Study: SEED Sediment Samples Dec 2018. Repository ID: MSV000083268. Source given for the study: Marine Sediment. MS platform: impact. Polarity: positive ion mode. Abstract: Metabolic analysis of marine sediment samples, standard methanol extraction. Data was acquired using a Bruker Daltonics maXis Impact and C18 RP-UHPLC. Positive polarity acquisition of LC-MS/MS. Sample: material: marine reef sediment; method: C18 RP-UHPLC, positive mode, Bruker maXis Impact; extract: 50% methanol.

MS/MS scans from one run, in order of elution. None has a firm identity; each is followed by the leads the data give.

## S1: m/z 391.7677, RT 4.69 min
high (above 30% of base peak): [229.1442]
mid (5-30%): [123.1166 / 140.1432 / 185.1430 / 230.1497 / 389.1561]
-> Fragments with one fitting formula: 140.1432 C9H18N+, 123.1166 C9H15+.

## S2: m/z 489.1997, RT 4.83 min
high (above 30% of base peak): [489.1995 [precursor]]
mid (5-30%): [149.0234 [C8H5O3+]]
low (below 5%): [81.0700 [C6H9+] / 95.0849 [C7H11+] / 137.1328 [C10H17+] / 150.0251 / 154.1590 [C10H20N+] / 166.0494 [C8H8NO3+] / 171.0059 / 178.0472 [C7H9NNaO3+] / 265.0855 [C17H13O3+] / 302.1757 [C18H24NO3+] / 303.1771 / 319.2091 / 352.0128 / 370.0221 / 388.0359 / 389.0327 / 486.1933 / 486.6917]
-> Likely formula C26H30N2O6 ([M+Na]+, ion C26H30N2NaO6+). This ion alone may not settle the call.

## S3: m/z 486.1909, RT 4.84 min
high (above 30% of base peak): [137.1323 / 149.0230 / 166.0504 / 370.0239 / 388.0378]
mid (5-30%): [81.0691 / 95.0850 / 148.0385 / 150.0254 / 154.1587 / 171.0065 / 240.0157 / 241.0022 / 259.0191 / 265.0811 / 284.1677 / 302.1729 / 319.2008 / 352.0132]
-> Fragments with one fitting formula: 154.1587 C10H20N+, 137.1323 C10H17+, 95.0850 C7H11+.
